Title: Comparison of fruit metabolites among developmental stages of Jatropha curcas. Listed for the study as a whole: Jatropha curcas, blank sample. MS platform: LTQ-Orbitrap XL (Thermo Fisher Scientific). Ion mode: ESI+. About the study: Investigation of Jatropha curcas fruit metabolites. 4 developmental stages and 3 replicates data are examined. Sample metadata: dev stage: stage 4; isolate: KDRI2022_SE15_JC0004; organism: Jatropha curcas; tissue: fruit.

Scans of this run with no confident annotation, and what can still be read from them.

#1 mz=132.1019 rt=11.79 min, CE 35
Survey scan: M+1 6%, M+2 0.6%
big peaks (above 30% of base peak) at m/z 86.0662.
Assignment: Best ion formula, uncertain: C6H14NO2+. Some main peaks are unassigned, so the spectrum may be mixed.

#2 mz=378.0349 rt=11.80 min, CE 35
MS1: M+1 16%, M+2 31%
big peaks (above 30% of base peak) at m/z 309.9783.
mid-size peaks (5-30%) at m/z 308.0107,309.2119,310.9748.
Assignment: Likely inorganic or metal-containing ion. Estimated probability 0.80.

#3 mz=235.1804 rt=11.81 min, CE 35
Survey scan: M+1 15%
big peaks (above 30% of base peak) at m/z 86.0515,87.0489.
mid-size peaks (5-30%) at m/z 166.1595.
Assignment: Best ion formula, uncertain: C14H23N2O+. This scan alone may not settle the call. Some main peaks are unassigned, so the spectrum may be mixed.

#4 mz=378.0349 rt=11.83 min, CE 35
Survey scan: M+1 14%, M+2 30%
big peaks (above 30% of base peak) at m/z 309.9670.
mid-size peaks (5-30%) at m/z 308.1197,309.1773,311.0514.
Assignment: Likely inorganic or metal-containing ion. This scan alone may not settle the call. Estimated probability 0.78.

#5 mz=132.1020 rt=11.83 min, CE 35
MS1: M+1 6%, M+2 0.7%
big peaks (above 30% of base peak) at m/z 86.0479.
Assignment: Best ion formula, uncertain: C6H14NO2+. Some main peaks are unassigned, so the spectrum may be mixed.

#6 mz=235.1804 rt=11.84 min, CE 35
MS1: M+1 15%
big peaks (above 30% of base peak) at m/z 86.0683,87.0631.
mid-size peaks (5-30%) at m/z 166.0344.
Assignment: Best ion formula, uncertain: C14H23N2O+. Some main peaks are unassigned, so the spectrum may be mixed.

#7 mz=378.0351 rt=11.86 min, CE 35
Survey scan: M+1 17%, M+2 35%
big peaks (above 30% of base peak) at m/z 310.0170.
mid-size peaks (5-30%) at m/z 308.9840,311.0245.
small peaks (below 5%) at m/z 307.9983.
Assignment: Likely inorganic or metal-containing ion. This scan alone may not settle the call. Estimated probability 0.78.

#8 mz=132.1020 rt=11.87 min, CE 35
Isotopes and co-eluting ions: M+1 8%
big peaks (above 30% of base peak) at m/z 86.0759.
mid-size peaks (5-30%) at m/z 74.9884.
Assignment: Ion formula C6H14NO2+; adduct and structure open. This scan alone may not settle the call. Some main peaks are unassigned, so the spectrum may be mixed.

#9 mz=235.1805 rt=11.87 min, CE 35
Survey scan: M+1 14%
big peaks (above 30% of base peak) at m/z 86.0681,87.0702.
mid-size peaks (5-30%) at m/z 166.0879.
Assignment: Best ion formula, uncertain: C14H23N2O+. Some main peaks are unassigned, so the spectrum may be mixed.

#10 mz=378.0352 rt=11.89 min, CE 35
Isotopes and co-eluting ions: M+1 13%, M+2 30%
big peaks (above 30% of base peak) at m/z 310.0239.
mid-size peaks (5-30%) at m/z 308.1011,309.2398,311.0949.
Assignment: Likely inorganic or metal-containing ion. This scan alone may not settle the call. Estimated probability 0.78.

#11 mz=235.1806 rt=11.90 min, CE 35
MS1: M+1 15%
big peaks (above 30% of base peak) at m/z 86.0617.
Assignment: Best ion formula, uncertain: C14H23N2O+. This scan alone may not settle the call. Some main peaks are unassigned, so the spectrum may be mixed.

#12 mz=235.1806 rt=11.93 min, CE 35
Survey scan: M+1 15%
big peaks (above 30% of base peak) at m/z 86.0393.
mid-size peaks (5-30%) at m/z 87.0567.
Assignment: Best ion formula, uncertain: C14H23N2O+. This scan alone may not settle the call. Some main peaks are unassigned, so the spectrum may be mixed.

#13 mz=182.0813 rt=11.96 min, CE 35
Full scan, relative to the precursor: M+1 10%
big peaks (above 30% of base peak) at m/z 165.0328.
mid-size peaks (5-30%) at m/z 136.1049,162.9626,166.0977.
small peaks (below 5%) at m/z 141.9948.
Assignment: Best ion formula, uncertain: C9H12NO3+. This scan alone may not settle the call. Some main peaks are unassigned, so the spectrum may be mixed.

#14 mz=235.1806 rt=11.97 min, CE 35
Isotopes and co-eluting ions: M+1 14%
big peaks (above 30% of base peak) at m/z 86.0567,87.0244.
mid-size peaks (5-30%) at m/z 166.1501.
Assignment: Best ion formula, uncertain: C14H23N2O+. This scan alone may not settle the call. Some main peaks are unassigned, so the spectrum may be mixed.

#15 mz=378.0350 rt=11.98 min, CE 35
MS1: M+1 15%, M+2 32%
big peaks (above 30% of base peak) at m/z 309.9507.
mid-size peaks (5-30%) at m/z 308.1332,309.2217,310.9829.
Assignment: Likely inorganic or metal-containing ion. Estimated probability 0.80.

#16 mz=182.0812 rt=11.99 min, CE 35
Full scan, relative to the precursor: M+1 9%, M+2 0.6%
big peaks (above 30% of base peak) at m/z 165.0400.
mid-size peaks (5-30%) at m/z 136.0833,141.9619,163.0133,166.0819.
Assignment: Best ion formula, uncertain: C9H12NO3+. This scan alone may not settle the call. Some main peaks are unassigned, so the spectrum may be mixed.
